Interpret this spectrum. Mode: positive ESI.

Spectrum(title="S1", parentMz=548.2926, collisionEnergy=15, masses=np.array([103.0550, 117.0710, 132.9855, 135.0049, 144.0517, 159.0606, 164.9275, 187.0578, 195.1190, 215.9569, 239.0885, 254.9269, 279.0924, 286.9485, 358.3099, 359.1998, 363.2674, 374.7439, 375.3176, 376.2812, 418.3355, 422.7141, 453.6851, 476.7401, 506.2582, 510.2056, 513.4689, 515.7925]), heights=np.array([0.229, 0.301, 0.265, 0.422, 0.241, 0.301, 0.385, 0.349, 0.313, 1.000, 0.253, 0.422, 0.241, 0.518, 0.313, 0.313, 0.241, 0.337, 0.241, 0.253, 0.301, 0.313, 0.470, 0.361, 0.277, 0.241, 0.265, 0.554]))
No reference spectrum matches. No formula scored well. Fragments with one fitting formula: 117.0710 C9H9+, 103.0550 C8H7+. It comes off at 520 s.

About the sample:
Instrument: Waters SYNAPT G2-S
